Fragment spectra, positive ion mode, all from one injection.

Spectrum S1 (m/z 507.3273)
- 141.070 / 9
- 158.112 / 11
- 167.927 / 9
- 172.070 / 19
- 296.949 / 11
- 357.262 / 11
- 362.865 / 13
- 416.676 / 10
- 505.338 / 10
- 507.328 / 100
Composition C27H48NaO7+; not identified further. This scan alone may not settle the call. Observed at 386 s.

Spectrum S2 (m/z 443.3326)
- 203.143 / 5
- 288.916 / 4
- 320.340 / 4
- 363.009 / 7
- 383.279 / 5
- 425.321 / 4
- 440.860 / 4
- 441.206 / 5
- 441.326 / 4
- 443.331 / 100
Precursor loses H2O to 425.321. Ion formula probably C23H48NaO6+. Another ion of the same compound would help confirm this. Observed at 398 s.

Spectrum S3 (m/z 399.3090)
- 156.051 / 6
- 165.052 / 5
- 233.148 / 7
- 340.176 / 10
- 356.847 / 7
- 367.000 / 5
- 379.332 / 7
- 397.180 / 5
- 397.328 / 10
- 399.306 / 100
Ion formula probably C21H44NaO5+. Another ion of the same compound would help confirm this. Observed at 400 s.

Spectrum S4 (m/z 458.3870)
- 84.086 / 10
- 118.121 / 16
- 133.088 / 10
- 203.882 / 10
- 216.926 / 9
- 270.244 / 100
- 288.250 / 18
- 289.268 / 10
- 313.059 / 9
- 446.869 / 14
Ion formula probably C26H52NO5+. This scan alone may not settle the call. (p = 0.86). Observed at 412 s.

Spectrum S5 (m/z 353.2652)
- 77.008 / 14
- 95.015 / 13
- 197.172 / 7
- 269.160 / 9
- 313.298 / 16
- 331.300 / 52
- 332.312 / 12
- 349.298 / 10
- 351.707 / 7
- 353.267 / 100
Composition C19H38NaO4+; not identified further. Another ion of the same compound would help confirm this. Some main peaks are unassigned, so the spectrum may be mixed. Observed at 429 s.

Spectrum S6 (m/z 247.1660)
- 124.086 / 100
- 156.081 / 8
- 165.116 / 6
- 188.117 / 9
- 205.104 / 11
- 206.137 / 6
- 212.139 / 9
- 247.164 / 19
Ion formula probably C12H19N6+. This scan alone may not settle the call. (p = 0.78). Observed at 432 s.

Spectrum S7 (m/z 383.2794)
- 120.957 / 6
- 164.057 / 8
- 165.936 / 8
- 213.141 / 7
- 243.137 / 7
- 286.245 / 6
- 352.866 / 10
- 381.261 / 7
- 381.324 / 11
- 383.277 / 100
Ion formula probably C22H39O5+. This scan alone may not settle the call. Observed at 443 s.

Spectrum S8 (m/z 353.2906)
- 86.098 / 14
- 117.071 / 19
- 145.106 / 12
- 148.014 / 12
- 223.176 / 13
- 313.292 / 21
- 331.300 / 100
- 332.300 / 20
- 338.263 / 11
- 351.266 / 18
Low-mass fragments fit 117.071 C9H9+. Observed at 444 s.

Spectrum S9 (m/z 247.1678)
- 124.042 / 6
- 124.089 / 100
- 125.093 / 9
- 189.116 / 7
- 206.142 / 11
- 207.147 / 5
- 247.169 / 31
Ion formula probably C12H19N6+. This scan alone may not settle the call. Some main peaks are unassigned, so the spectrum may be mixed. Observed at 474 s.

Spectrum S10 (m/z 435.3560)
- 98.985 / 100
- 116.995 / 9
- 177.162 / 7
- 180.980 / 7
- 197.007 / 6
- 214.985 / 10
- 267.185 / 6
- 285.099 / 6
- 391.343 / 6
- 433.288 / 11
Ion formula probably C24H48N2NaO3+. This scan alone may not settle the call. Observed at 485 s.

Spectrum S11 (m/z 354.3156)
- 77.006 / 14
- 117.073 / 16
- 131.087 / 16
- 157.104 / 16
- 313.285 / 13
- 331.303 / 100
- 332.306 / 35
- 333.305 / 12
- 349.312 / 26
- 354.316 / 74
No annotation. Observed at 493 s.

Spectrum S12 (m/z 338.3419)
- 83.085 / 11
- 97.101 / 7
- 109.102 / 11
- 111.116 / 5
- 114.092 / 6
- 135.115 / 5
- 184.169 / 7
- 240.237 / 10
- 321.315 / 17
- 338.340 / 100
Precursor loses NH3 to 321.315. Tentatively the lipid FA 22:1 amide (C22H43NO, [M+H]+). (p = 0.58). Observed at 502 s.

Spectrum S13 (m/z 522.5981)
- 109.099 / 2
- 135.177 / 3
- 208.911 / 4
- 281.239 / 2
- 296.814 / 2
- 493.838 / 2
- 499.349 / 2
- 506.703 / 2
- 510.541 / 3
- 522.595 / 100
Ion formula probably C36H76N+. This scan alone may not settle the call. Observed at 512 s.

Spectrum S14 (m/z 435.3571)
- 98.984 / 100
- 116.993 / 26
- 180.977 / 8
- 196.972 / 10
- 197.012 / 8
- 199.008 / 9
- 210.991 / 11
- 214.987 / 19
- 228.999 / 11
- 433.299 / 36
[M+H]+ of C24H51O4P; best candidate, uncertain: Tris(2-ethylhexyl)phosphate, CCCCC(CC)COP(=O)(OCC(CC)CCCC)OCC(CC)CCCC. Observed at 527 s.

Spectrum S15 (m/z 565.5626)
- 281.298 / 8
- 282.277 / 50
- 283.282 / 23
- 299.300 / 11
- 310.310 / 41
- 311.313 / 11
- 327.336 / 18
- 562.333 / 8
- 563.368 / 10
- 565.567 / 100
Tentatively N-[2-(hexadecanoylamino)ethyl]octadecanamide, CCCCCCCCCCCCCCCCCC(=O)NCCNC(=O)CCCCCCCCCCCCCCC or a related isomer (C36H72N2O2, [M+H]+). This scan alone may not settle the call. (p = 0.69). Observed at 530 s.
Ranked candidates for C36H72N2O2 [M+H]+: N-[2-(hexadecanoylamino)ethyl]octadecanamide, CCCCCCCCCCCCCCCCCC(=O)NCCNC(=O)CCCCCCCCCCCCCCC: 69% | none of these: 31%

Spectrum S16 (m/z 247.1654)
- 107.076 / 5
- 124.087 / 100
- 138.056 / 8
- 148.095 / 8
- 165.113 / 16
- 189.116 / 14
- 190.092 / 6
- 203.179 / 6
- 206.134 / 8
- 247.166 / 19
Ion formula probably C12H19N6+. This scan alone may not settle the call. (p = 0.77). Observed at 543 s.

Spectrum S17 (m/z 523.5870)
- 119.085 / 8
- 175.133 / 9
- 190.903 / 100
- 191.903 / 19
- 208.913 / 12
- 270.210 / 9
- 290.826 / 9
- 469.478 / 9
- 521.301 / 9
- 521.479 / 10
Low-mass fragments fit 119.085 C9H11+. Observed at 550 s.

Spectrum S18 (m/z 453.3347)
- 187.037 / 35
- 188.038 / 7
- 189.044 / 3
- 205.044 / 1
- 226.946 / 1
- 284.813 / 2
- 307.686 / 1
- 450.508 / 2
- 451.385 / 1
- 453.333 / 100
Composition C30H45O3+; not identified further. This scan alone may not settle the call. Observed at 552 s.

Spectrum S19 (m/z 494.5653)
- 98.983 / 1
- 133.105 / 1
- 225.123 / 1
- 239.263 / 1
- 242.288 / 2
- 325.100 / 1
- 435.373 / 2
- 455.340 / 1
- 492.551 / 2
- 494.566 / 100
Ion formula probably C34H72N+. This scan alone may not settle the call. Observed at 557 s.

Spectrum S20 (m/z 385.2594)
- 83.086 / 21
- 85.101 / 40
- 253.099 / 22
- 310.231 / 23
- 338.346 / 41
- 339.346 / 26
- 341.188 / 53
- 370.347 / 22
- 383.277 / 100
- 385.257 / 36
Low-mass fragments fit 85.101 C6H13+, 83.086 C6H11+. Observed at 558 s.

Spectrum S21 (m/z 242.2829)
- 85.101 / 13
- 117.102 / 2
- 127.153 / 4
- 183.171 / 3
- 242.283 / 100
Ion formula probably C16H36N+. (p = 0.54). Observed at 560 s.

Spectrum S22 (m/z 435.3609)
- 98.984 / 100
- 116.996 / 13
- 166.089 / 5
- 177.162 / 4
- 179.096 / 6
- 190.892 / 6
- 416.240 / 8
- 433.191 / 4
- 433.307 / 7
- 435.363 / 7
[M+H]+ of C24H51O4P; best candidate, uncertain: Tris(2-ethylhexyl)phosphate, CCCCC(CC)COP(=O)(OCC(CC)CCCC)OCC(CC)CCCC. (p = 0.65). Observed at 563 s.
Ranked candidates for C24H51O4P [M+H]+: Tris(2-ethylhexyl)phosphate, CCCCC(CC)COP(=O)(OCC(CC)CCCC)OCC(CC)CCCC: 65% | dodecyl dihexyl phosphate, CCCCCCCCCCCCOP(=O)(OCCCCCC)OCCCCCC: 5% | none of these: 30%

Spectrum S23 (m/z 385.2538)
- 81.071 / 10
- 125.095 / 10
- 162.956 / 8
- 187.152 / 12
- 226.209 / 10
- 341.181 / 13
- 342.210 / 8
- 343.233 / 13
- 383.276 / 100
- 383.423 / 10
Low-mass fragments fit 81.071 C6H9+. Observed at 568 s.

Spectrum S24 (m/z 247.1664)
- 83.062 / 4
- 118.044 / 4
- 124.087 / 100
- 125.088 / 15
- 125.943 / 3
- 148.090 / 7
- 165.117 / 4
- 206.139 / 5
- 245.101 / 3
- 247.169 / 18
Composition C12H19N6+; not identified further. This scan alone may not settle the call. (p = 0.97). Observed at 569 s.

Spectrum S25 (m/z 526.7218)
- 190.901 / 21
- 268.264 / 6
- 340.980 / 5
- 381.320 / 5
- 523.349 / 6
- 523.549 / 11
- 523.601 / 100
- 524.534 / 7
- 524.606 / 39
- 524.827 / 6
Reads as inorganic or metal-containing ion. (p = 0.80). Observed at 571 s.

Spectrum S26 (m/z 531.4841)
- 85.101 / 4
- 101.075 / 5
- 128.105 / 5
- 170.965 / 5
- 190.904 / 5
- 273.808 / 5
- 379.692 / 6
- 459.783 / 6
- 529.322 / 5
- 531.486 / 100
Ion formula probably C32H64N2NaO2+. Another ion of the same compound would help confirm this. Observed at 580 s.

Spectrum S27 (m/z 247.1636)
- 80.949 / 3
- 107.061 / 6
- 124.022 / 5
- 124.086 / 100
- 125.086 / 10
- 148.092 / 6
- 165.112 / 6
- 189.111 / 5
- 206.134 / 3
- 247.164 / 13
Ion formula probably C11H23N2O4+. This scan alone may not settle the call. Some main peaks are unassigned, so the spectrum may be mixed. Observed at 586 s.

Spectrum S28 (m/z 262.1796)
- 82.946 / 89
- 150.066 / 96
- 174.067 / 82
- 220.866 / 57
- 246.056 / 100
Ion formula probably C16H24NO2+. Observed at 589 s.

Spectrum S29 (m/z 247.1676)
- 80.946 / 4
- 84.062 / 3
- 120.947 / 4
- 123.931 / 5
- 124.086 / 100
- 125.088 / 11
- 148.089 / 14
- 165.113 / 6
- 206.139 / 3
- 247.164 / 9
Ion formula probably C12H19N6+. This scan alone may not settle the call. (p = 0.83). Observed at 597 s.

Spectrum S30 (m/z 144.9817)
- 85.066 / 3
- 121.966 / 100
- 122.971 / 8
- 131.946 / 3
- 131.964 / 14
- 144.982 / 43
Reads as inorganic or metal-containing ion. (p = 0.80). Observed at 607 s.

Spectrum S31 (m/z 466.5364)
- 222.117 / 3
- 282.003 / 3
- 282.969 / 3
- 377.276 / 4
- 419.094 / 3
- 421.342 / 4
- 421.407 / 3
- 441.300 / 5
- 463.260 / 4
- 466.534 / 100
Ion formula probably C32H68N+. This scan alone may not settle the call. Observed at 609 s.

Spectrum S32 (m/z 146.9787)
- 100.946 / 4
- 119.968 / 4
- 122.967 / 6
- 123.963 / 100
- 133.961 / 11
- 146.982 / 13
Reads as inorganic or metal-containing ion. (p = 0.80). Observed at 611 s.

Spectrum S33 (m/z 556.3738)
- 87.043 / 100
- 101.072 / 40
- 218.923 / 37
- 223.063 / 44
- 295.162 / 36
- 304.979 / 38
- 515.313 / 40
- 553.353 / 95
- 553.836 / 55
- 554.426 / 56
Low-mass fragments fit 87.043 C4H7O2+. Observed at 612 s.

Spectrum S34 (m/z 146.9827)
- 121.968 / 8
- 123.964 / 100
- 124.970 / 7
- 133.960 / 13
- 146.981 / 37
Reads as inorganic or metal-containing ion. (p = 0.80). Observed at 619 s.

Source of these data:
Mass spectrometer: maXis
Study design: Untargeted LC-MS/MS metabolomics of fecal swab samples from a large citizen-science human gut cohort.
Run type: blank
Title: AmericanGut3K dataset
Accession: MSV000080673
